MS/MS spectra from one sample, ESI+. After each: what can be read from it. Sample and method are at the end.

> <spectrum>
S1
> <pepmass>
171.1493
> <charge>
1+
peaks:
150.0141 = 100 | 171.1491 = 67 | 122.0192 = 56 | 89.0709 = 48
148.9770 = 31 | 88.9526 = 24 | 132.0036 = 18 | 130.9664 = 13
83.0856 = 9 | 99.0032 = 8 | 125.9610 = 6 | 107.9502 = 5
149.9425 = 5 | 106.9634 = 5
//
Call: Best ion formula, uncertain: C9H19N2O+. This spectrum alone may not be enough to confirm it. Much of the strong signal is not assigned to this ion. Observed at 205 s.

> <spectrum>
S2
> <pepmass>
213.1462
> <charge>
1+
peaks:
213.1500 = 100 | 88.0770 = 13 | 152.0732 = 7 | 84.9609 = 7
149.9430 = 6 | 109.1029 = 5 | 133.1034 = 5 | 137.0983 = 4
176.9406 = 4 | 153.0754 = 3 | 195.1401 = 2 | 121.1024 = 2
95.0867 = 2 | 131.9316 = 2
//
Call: Best ion formula, uncertain: C12H21O3+. Observed at 205 s.

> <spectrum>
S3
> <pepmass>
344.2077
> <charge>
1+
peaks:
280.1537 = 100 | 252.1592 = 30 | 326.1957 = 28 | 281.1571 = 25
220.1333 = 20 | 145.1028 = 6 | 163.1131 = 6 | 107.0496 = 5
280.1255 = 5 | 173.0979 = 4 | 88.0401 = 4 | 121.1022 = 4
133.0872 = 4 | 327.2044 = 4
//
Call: Mass differences fit H2O to 326.1957. Small ions: 107.0496 C7H7O+. No confident formula. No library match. Observed at 205 s.

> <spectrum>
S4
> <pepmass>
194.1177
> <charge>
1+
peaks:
194.1175 = 100 [C11H16NO2+ (precursor)] | 135.0440 = 55 [C8H7O2+ (loss of C3H9N)] | 178.0498 = 16 | 113.9637 = 12
150.0549 = 11 [C8H8NO2+ (loss of C3H8)] | 131.9742 = 6 | 136.0475 = 6 | 166.0500 = 4
107.0491 = 4 [C7H7O+ (loss of C4H9NO)] | 110.0600 = 3 [C6H8NO+ (loss of C5H8O)] | 149.9615 = 2 | 122.0598 = 2
109.9584 = 2 | 95.0490 = 1
//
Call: C11H16NO2+; most likely C11H15NO2 as [M+H]+. No structure assigned. Observed at 206 s.

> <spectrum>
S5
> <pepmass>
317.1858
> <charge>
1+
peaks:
317.1858 = 100 [C18H25N2O3+ (precursor)] | 276.1567 = 44 | 285.1588 = 25 [C17H21N2O2+ (loss of CH4O)] | 132.0683 = 23 [C8H8N2+•]
133.0765 = 17 [C8H9N2+] | 277.1649 = 8 | 256.2309 = 7 | 145.0777 = 7
286.1673 = 6 [C17H22N2O2+•] | 267.8864 = 3 | 257.1681 = 2 | 99.0450 = 2 [C5H7O2+]
86.0498 = 2 | 107.0860 = 2
//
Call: Best ion formula, uncertain: C18H25N2O3+. Class: Quinolines and derivatives. Observed at 206 s.

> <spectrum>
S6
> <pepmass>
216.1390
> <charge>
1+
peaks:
216.1392 = 100 [C14H18NO+ (precursor)] | 105.0698 = 53 [C8H9+] | 157.0260 = 45 | 95.0492 = 42 [C6H7O+]
176.9736 = 10 | 189.0927 = 6 | 107.0866 = 6 [C8H11+] | 80.9485 = 5
173.0824 = 4 | 133.1023 = 4 | 194.9456 = 4 | 109.1023 = 4 [C8H13+]
92.0533 = 4 | 176.1476 = 4
//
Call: Best ion formula, uncertain: C14H18NO+. Observed at 206 s.

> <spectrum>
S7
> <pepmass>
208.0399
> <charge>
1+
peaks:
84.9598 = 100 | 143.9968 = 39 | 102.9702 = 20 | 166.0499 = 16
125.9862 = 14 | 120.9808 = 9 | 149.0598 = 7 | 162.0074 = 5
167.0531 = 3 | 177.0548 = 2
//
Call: Reads as calcium adduct ion (CaC7H10N3O2+). This scan alone may not settle the call. Observed at 207 s.

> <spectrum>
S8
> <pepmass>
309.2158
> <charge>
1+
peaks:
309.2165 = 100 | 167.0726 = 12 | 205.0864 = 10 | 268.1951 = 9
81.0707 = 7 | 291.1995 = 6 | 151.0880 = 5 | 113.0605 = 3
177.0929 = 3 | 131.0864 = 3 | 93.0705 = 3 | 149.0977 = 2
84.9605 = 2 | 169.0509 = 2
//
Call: Small ions: 113.0605 C6H9O2+, 93.0705 C7H9+, 81.0707 C6H9+. No confident formula. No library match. Observed at 207 s.

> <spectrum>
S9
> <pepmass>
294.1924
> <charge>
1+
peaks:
87.0441 = 100 [C4H7O2+] | 97.1012 = 41 [C7H13+] | 125.0959 = 37 [C8H13O+] | 83.0856 = 26 [C6H11+]
81.0707 = 17 [C6H9+] | 173.1193 = 16 [C12H15N+•] | 107.0866 = 15 [C8H11+] | 95.0864 = 15 [C7H11+]
99.0450 = 15 [C5H7O2+] | 109.1021 = 14 [C8H13+] | 85.0292 = 10 [C4H5O2+] | 93.0704 = 10 [C7H9+]
79.0549 = 9 [C6H7+] | 163.1131 = 9
//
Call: Best ion formula, uncertain: C13H28NO6+. Observed at 207 s.

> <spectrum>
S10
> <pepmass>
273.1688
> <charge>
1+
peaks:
191.1066 = 100 [C12H15O2+ (loss of C2H10O3)] | 163.1117 = 93 [C11H15O+] | 259.1535 = 88 [C13H23O5+ (loss of CH2)] | 121.1012 = 85 [C9H13+]
227.1278 = 85 [C12H19O4+ (loss of C2H6O)] | 145.1013 = 61 [C11H13+] | 232.9282 = 54 | 135.1167 = 49 [C10H15+]
173.0961 = 45 [C12H13O+] | 149.0960 = 37 [C10H13O+] | 107.0492 = 35 [C7H7O+] | 250.9381 = 28
131.0857 = 27 [C10H11+] | 181.1219 = 26 [C11H17O2+ (loss of C3H8O3)]
//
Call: C14H25O5+; most likely C14H24O5 as [M+H]+. No structure assigned. Observed at 208 s.

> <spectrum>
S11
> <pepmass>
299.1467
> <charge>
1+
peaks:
195.0990 = 100 [C9H16NaO3+] | 79.0542 = 13 [C6H7+] | 93.0708 = 13 [C7H9+] | 147.1184 = 10
196.1056 = 10 | 281.1788 = 10 | 209.1178 = 9 [C12H17O3+ (loss of CH7NaO3)] | 105.0709 = 7 [C8H9+]
171.1187 = 6 | 81.0706 = 4 | 91.0548 = 3 | 95.0863 = 3
250.1475 = 3 | 254.9350 = 3
//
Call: Best ion formula, uncertain: C13H24NaO6+. Another ion of the same compound would help confirm this. Observed at 208 s.

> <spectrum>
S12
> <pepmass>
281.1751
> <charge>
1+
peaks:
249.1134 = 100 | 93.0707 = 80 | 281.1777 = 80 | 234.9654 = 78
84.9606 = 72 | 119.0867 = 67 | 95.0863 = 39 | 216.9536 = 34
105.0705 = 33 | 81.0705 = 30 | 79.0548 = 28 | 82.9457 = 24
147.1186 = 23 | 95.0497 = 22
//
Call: The ion is C16H25O4+. This scan alone may not settle the call. Observed at 209 s.

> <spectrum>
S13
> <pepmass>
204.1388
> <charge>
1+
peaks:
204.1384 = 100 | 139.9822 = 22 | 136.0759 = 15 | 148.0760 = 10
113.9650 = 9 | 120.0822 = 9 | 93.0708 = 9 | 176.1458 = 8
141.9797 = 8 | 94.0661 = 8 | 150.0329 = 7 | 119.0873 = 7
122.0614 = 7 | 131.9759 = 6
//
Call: Best ion formula, uncertain: C13H18NO+. Another ion of the same compound would help confirm this. Observed at 210 s.

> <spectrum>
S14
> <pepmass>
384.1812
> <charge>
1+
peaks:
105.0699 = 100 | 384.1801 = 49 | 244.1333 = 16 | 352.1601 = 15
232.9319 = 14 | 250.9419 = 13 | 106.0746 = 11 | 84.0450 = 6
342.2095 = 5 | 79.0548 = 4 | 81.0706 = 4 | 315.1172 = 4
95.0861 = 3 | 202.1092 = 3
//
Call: Small ions: 105.0699 C8H9+, 84.0450 C4H6NO+. No confident formula. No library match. Observed at 210 s.

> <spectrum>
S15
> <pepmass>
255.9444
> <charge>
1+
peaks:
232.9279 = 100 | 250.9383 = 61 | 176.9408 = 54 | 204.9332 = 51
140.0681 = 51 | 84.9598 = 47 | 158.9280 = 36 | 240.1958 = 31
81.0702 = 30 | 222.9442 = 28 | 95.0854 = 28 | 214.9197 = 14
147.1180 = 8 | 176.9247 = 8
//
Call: Likely inorganic or metal-containing ion. Observed at 210 s.

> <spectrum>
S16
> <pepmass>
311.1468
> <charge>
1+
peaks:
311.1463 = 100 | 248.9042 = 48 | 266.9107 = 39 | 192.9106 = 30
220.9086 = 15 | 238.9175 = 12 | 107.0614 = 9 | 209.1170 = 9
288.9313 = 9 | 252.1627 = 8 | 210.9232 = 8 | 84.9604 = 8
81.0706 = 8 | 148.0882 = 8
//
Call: Best ion formula, uncertain: C14H24NaO6+. Another ion of the same compound would help confirm this. Much of the strong signal is not assigned to this ion. Observed at 211 s.

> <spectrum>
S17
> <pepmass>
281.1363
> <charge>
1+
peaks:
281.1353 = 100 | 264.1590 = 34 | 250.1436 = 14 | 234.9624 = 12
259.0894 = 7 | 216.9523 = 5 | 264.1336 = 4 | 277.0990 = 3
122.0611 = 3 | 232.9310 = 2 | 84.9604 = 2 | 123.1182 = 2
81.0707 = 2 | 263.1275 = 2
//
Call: The ion is C13H22NaO5+. This scan alone may not settle the call. Observed at 211 s.

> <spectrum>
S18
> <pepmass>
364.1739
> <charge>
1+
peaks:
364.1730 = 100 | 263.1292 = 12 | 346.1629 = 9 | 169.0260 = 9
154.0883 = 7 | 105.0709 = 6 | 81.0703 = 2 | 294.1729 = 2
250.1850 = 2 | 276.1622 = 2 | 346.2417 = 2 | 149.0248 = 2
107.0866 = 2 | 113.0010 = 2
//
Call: Mass differences fit H2O to 346.1629. Small ions: 107.0866 C8H11+, 105.0709 C8H9+, 81.0703 C6H9+. No confident formula. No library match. Observed at 212 s.

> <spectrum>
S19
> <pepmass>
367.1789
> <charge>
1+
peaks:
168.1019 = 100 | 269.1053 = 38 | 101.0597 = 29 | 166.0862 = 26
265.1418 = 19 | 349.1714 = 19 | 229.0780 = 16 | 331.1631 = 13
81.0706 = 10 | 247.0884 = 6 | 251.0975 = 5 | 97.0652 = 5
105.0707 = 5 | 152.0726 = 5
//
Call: Small ions: 81.0706 C6H9+. Ranked ion formulas (unconfirmed): C17H27N4O3S+, score 0.11. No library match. Observed at 213 s.

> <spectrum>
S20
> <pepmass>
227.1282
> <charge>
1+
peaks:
227.1277 = 100 [C12H19O4+ (precursor)] | 163.1118 = 98 [C11H15O+ (loss of CH2O2 + H2O)] | 135.1168 = 63 [C10H15+ (loss of C2H4O4)] | 145.1012 = 37 [C11H13+ (loss of CH6O4)]
95.0855 = 33 [C7H11+] | 90.9767 = 29 | 107.0856 = 23 [C8H11+] | 93.0700 = 23 [C7H9+]
181.1246 = 21 | 121.1011 = 17 [C9H13+] | 81.0708 = 17 [C6H9+] | 163.9403 = 15
84.9607 = 15 | 119.0857 = 15 [C9H11+]
//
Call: C12H19O4+; most likely C12H18O4 as [M+H]+. No structure assigned. Observed at 213 s.

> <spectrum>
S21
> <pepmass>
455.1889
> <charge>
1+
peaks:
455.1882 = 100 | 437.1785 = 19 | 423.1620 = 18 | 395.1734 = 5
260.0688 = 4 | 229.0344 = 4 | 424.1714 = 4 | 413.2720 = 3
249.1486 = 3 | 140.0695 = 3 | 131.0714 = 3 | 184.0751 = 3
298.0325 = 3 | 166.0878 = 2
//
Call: Mass differences fit H2O to 437.1785, CH4O to 423.1620. Ranked ion formulas (unconfirmed): C21H28N4NaO6+, score 0.09. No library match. Observed at 215 s.

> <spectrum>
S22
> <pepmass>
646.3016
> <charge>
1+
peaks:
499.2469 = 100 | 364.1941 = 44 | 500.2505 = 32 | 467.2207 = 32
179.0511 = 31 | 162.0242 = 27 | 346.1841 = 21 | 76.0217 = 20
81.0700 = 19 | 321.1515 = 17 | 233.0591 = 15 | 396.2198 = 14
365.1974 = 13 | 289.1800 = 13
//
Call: Small ions: 81.0700 C6H9+. No confident formula. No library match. Observed at 215 s.

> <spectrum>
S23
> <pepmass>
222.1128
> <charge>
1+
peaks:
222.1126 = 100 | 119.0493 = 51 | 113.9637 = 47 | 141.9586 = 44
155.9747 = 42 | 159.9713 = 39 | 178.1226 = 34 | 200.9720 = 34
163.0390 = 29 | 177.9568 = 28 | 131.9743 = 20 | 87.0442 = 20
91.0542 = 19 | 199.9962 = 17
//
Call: Best ion formula, uncertain: C12H16NO3+. Much of the strong signal is not assigned to this ion. Observed at 216 s.

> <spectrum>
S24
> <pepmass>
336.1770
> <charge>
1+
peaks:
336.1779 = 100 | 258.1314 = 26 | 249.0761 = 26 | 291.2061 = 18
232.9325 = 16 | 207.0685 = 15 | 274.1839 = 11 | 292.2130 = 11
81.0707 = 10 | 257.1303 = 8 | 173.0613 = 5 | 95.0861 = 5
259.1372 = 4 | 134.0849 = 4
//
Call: Best ion formula, uncertain: C16H27NNaO5+. Another ion of the same compound would help confirm this. Observed at 217 s.

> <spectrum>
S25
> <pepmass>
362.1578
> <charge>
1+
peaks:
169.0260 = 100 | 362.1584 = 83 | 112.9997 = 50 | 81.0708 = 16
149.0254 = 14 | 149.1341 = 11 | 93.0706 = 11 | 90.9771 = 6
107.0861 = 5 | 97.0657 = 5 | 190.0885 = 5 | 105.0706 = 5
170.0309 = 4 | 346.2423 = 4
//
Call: Small ions: 107.0861 C8H11+, 93.0706 C7H9+, 81.0708 C6H9+. No confident formula. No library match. Observed at 217 s.

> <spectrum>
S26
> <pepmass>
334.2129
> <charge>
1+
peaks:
257.1282 = 100 [C15H17N2O2+ (loss of C3H11NO)] | 258.1315 = 22 | 229.1332 = 10 [C14H17N2O+] | 229.0972 = 10
242.1044 = 9 | 228.0927 = 7 | 212.1069 = 4 | 291.2109 = 2
//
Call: Best ion formula, uncertain: C18H28N3O3+. Observed at 218 s.

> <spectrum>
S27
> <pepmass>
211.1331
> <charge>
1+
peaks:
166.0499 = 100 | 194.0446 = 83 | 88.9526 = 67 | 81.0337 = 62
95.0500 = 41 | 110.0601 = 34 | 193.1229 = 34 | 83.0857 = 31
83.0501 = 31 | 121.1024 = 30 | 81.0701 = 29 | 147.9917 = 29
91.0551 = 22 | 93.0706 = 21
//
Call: The ion is C12H19O3+. This scan alone may not settle the call. Observed at 218 s.

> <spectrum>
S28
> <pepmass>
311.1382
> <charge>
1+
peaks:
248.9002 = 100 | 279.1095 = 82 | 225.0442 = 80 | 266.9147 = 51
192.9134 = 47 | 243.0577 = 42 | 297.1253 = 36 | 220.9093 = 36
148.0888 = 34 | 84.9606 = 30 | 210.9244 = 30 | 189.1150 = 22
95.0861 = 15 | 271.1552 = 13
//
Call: Small ions: 95.0861 C7H11+. No confident formula. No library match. Observed at 219 s.

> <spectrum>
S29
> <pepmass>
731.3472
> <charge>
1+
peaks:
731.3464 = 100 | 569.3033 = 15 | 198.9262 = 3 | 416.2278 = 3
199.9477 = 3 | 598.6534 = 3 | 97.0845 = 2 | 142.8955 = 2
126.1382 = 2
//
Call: Best ion formula, uncertain: C33H56NaO16+. Another ion of the same compound would help confirm this. Observed at 219 s.

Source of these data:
Source: Zea mays with Bacillus subtilis
MS platform: Q-Exactive
Preparation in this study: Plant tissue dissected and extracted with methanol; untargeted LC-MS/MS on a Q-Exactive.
Treatment: Bacillus subtilis inoculation
Material: corn plant tissue
Extract: methanol
Project: Corn-Bacillus Interaction V
Keywords: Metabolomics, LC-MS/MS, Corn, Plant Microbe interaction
